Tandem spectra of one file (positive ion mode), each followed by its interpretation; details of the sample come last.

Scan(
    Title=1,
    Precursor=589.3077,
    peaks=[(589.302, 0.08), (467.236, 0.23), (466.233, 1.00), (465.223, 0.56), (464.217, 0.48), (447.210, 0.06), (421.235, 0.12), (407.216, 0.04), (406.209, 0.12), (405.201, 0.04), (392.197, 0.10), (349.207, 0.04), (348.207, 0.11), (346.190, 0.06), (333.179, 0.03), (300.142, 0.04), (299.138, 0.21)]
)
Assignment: Tentative composition C33H41N4O6+. Likely class: Tetrapyrroles and derivatives. A better scan would help confirm this. Observed at 4.8 min.
Peaks:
447.210: C28H31O5+
465.223: C28H33O6+
589.302: C33H41N4O6+ (precursor)

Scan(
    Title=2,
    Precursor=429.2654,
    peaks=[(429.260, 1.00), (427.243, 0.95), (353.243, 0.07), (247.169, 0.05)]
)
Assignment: Tentative composition C24H38NaO5+. A better scan would help confirm this. Observed at 5.2 min.

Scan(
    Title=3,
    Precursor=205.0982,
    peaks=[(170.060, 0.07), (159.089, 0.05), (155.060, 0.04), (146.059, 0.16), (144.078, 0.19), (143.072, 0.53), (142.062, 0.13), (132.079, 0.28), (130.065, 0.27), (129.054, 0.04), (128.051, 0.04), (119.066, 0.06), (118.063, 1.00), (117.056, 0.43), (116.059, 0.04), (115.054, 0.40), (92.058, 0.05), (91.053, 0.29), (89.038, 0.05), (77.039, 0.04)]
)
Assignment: Tentatively Tryptophan, NC(Cc1c[nH]c2ccccc12)C(=O)O (C11H12N2O2, [M+H]+). Observed at 2.5 min.
Peaks:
89.038: C7H5+
91.053: C7H7+
115.054: C9H7+
118.063: C8H8N+
130.065: C9H8N+
132.079: C9H10N+
142.062: C10H8N+
146.059: C9H8NO+
155.060: C10H7N2+
159.089: C10H11N2+
170.060: C11H8NO+
Possible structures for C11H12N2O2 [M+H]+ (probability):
Tryptophan, NC(Cc1c[nH]c2ccccc12)C(=O)O 0.51
none of these 0.49

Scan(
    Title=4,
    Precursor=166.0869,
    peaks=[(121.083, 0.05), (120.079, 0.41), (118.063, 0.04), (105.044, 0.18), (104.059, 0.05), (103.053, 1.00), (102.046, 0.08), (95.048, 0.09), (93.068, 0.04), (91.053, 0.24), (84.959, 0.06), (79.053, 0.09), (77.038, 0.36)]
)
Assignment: Tentatively Phenylalanine, NC(Cc1ccccc1)C(=O)O (C9H11NO2, [M+H]+). Observed at 0.9 min.
Peaks:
77.038: C6H5+
79.053: C6H7+
91.053: C7H7+
93.068: C7H9+
95.048: C6H7O+
103.053: C8H7+
120.079: C8H10N+
Possible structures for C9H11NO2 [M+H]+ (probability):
Phenylalanine, NC(Cc1ccccc1)C(=O)O 0.67
none of these 0.33

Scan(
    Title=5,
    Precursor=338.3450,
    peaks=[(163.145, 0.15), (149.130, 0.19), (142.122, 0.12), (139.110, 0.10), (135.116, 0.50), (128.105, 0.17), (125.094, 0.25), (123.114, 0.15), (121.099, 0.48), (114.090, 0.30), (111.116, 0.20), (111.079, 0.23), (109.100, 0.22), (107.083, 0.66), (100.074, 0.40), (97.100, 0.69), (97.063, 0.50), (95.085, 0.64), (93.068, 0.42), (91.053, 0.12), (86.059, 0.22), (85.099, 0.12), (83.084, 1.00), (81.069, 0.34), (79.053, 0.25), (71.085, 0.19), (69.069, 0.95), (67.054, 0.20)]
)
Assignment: Tentatively the lipid FA 22:1 amide (C22H43NO, [M+H]+). Observed at 9.9 min.
Peaks:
67.054: C5H7+
69.069: C5H9+
71.085: C5H11+
79.053: C6H7+
81.069: C6H9+
83.084: C6H11+
85.099: C6H13+
86.059: C4H8NO+
91.053: C7H7+
93.068: C7H9+
95.085: C7H11+
97.063: C6H9O+
97.100: C7H13+
100.074: C5H10NO+
107.083: C8H11+
109.100: C8H13+
111.079: C7H11O+
111.116: C8H15+
114.090: C6H12NO+
121.099: C9H13+
123.114: C9H15+
125.094: C8H13O+
128.105: C7H14NO+
135.116: C10H15+
139.110: C9H15O+
142.122: C8H16NO+
149.130: C11H17+
163.145: C12H19+

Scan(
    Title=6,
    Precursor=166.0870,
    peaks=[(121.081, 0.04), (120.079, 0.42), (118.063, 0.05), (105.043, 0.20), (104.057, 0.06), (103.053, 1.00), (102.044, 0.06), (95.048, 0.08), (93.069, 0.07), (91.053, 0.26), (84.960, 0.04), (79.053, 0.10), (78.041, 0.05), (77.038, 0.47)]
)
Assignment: Tentatively Phenylalanine, NC(Cc1ccccc1)C(=O)O (C9H11NO2, [M+H]+). Observed at 1.0 min.
Peaks:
77.038: C6H5+
79.053: C6H7+
91.053: C7H7+
93.069: C7H9+
95.048: C6H7O+
103.053: C8H7+
118.063: C8H8N+
120.079: C8H10N+
Possible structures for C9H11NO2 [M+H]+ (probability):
Phenylalanine, NC(Cc1ccccc1)C(=O)O 0.67
none of these 0.33

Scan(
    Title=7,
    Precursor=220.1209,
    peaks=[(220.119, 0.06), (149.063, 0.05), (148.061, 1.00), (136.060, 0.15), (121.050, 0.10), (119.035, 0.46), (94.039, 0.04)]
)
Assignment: Likely formula C10H13N5O ([M+H]+, ion C10H14N5O+). Likely class: Imidazopyrimidines. Observed at 0.6 min.
Peaks:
119.035: C5H3N4+
121.050: C5H5N4+
136.060: C5H6N5+
148.061: C6H6N5+
220.119: C10H14N5O+ (precursor)
Possible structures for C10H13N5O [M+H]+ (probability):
Zeatin, CC(=CCNc1nc[nH]c2ncnc1-2)CO 0.23
none of these 0.77

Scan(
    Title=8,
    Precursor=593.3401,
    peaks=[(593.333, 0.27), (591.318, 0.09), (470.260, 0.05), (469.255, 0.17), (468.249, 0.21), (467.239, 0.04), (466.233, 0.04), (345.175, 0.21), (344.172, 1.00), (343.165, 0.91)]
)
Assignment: Likely formula C33H44N4O6 ([M+H]+, ion C33H45N4O6+). Likely class: Tetrapyrroles and derivatives. Observed at 4.4 min.
Peaks:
344.172: C22H22N3O+
467.239: C28H35O6+
469.255: C28H37O6+
593.333: C33H45N4O6+ (precursor)
Possible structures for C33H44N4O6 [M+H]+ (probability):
CCC1=C(C)C(=O)NC1CC1=NC(=Cc2[nH]c(CC3NC(=O)C(CC)C3C)c(C)c2CCC(=O)O)C(CCC(=O)O)=C1C (in silico) 0.12
CCC=C(C)C(Cc1[nH]c(C=C2N=C(CC3NC(=O)C(C)=C3CC)C(C)=C2CCC(=O)O)c(CCC(=O)O)c1C)NC=O 0.04
none of these 0.84

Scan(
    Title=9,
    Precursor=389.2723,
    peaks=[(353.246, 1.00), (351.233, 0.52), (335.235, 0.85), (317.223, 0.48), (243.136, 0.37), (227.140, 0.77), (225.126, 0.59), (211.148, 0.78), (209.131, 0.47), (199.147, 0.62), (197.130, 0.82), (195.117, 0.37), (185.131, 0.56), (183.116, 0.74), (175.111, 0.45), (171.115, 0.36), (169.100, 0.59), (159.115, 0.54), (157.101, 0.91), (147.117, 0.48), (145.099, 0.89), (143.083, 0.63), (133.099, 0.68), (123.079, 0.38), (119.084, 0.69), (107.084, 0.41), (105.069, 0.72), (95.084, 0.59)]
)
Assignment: Tentatively 7-Ketodeoxycholic acid, CC(CCC(=O)O)C1CCC2C3C(=O)CC4CC(O)CCC4(C)C3CC(O)C12C (C24H38O5, [M+H-H2O]+). Likely class: Steroids and steroid derivatives. Observed at 5.2 min.
Peaks:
95.084: C7H11+
105.069: C8H9+
107.084: C8H11+
119.084: C9H11+
123.079: C8H11O+
133.099: C10H13+
143.083: C11H11+
145.099: C11H13+
147.117: C11H15+
157.101: C12H13+
159.115: C12H15+
169.100: C13H13+
171.115: C13H15+
175.111: C12H15O+
183.116: C14H15+
185.131: C14H17+
195.117: C15H15+
197.130: C15H17+
199.147: C15H19+
209.131: C16H17+
211.148: C16H19+
227.140: C16H19O+
243.136: C16H19O2+
317.223: C24H29+
335.235: C24H31O+
353.246: C24H33O2+
Possible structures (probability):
7-Ketodeoxycholic acid, CC(CCC(=O)O)C1CCC2C3C(=O)CC4CC(O)CCC4(C)C3CC(O)C12C as [M+H-H2O]+ 0.70
9(11),(5beta)-Cholenic acid-3alpha-ol-12-one, CC(CCC(=O)O)C1CCC2C3CCC4CC(O)CCC4(C)C3=CC(=O)C12C as [M+H]+ 0.04
none of these 0.26

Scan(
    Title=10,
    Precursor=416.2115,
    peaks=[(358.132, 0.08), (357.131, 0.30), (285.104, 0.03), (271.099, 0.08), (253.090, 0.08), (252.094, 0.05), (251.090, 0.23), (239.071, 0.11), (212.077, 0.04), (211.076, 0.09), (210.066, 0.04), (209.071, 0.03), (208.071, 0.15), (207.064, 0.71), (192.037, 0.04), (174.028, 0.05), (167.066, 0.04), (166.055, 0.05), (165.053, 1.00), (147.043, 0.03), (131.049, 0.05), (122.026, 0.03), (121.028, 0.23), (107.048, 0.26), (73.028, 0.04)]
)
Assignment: Tentative composition C23H30NO6+. Observed at 4.0 min.
Peaks:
73.028: C3H5O2+
107.048: C7H7O+
121.028: C7H5O2+
131.049: C9H7O+
165.053: C9H9O3+
207.064: C11H11O4+
211.076: C14H11O2+
239.071: C15H11O3+
251.090: C13H15O5+
357.131: C20H21O6+

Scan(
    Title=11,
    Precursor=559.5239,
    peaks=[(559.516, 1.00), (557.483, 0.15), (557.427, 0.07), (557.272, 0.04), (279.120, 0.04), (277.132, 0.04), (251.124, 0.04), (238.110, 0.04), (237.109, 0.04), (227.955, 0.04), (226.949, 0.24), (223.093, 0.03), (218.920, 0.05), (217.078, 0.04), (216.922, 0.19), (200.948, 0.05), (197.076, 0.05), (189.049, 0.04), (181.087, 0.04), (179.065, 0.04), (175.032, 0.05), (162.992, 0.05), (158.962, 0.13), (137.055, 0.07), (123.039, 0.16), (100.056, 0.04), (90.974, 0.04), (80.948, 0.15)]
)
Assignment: Likely inorganic or metal-containing ion. A better scan would help confirm this. Observed at 10.8 min.

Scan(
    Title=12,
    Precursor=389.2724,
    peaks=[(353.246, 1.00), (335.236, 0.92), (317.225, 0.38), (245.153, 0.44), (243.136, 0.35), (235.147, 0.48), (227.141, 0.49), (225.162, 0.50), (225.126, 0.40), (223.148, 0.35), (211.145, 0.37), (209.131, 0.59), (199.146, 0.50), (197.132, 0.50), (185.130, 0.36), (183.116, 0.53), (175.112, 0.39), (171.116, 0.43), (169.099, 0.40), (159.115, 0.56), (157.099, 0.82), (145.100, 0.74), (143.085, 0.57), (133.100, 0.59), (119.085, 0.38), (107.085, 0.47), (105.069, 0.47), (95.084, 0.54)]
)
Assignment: [M+H-H2O]+ of C24H38O5, probably 7-Ketodeoxycholic acid, CC(CCC(=O)O)C1CCC2C3C(=O)CC4CC(O)CCC4(C)C3CC(O)C12C. Likely class: Steroids and steroid derivatives. Observed at 5.2 min.
Peaks:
95.084: C7H11+
105.069: C8H9+
107.085: C8H11+
119.085: C9H11+
133.100: C10H13+
143.085: C11H11+
145.100: C11H13+
157.099: C12H13+
159.115: C12H15+
169.099: C13H13+
171.116: C13H15+
175.112: C12H15O+
183.116: C14H15+
185.130: C14H17+
197.132: C15H17+
199.146: C15H19+
209.131: C16H17+
211.145: C16H19+
225.162: C17H21+
227.141: C16H19O+
243.136: C16H19O2+
245.153: C16H21O2+
317.225: C24H29+
335.236: C24H31O+
353.246: C24H33O2+
Possible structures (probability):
7-Ketodeoxycholic acid, CC(CCC(=O)O)C1CCC2C3C(=O)CC4CC(O)CCC4(C)C3CC(O)C12C as [M+H-H2O]+ 0.72
9(11),(5beta)-Cholenic acid-3alpha-ol-12-one, CC(CCC(=O)O)C1CCC2C3CCC4CC(O)CCC4(C)C3=CC(=O)C12C as [M+H]+ 0.04
none of these 0.24

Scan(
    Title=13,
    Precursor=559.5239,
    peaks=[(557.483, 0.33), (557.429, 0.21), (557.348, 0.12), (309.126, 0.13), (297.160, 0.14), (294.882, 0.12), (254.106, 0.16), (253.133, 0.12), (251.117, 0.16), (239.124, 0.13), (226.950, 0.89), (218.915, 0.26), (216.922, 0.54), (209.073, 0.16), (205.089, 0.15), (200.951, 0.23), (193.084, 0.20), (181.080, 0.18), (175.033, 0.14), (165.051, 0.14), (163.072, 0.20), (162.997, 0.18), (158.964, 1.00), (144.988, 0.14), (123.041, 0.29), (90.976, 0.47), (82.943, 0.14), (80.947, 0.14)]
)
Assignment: Likely inorganic or metal-containing ion. A better scan would help confirm this. Observed at 10.9 min.

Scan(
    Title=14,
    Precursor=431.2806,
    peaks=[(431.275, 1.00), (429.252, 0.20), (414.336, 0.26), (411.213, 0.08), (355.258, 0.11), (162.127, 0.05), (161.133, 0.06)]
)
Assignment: Tentative composition C24H40NaO5+. A better scan would help confirm this. Observed at 4.8 min.

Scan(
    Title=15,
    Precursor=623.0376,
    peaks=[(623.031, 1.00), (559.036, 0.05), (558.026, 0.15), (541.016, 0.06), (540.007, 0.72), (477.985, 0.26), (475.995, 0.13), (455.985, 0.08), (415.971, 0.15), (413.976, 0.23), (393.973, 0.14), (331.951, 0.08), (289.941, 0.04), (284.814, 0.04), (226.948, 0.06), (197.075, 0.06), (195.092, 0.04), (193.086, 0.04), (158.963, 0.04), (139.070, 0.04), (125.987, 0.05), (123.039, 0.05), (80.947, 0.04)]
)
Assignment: Likely inorganic or metal-containing ion. A better scan would help confirm this. Observed at 9.5 min.

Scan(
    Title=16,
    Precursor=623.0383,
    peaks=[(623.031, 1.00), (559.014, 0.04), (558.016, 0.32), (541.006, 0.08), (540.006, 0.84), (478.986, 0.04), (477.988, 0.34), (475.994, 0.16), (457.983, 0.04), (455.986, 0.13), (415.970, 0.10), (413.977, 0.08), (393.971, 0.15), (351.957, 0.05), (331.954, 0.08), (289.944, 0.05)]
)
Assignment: Likely inorganic or metal-containing ion. A better scan would help confirm this. Observed at 0.0 min.

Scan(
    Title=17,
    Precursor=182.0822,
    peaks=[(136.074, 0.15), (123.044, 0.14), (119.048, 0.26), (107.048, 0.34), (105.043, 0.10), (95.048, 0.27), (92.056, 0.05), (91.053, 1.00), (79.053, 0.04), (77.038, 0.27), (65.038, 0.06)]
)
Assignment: Tentatively Tyrosine, NC(Cc1ccc(O)cc1)C(=O)O (C9H11NO3, [M+H]+). Likely class: Carboxylic acids and derivatives. Observed at 0.5 min.
Peaks:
65.038: C5H5+
77.038: C6H5+
79.053: C6H7+
91.053: C7H7+
95.048: C6H7O+
107.048: C7H7O+
119.048: C8H7O+
123.044: C7H7O2+
136.074: C8H10NO+
Possible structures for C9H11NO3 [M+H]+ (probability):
Tyrosine, NC(Cc1ccc(O)cc1)C(=O)O 0.62
none of these 0.38

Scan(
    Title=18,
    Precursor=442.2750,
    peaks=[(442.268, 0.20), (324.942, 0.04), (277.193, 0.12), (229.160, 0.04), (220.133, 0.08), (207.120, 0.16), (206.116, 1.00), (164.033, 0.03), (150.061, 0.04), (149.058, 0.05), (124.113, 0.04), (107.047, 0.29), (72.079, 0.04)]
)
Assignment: Likely formula C25H35N3O4 ([M+H]+, ion C25H36N3O4+). Likely class: Phenols. Observed at 3.5 min.
Peaks:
72.079: C4H10N+
107.047: C7H7O+
149.058: C9H9O2+
206.116: C12H16NO2+
220.133: C13H18NO2+
277.193: C21H25+
442.268: C25H36N3O4+ (precursor)
Possible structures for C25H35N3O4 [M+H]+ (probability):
NCCCCN(CCCNC(=O)CCc1ccc(O)cc1)C(=O)CCc1ccc(O)cc1 (in silico) 0.11
O=C(CCc1ccc(O)cc1)NCCCCNCCCNC(=O)CCc1ccc(O)cc1 (in silico) 0.05
none of these 0.84

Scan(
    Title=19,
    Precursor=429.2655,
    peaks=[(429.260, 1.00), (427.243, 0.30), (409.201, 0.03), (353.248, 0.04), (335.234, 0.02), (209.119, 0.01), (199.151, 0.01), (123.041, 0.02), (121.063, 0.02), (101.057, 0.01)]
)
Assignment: Tentative composition C24H38NaO5+. A better scan would help confirm this. Observed at 5.2 min.

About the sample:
Organism or sample type: Homo sapiens
Instrument: maXis
Preparation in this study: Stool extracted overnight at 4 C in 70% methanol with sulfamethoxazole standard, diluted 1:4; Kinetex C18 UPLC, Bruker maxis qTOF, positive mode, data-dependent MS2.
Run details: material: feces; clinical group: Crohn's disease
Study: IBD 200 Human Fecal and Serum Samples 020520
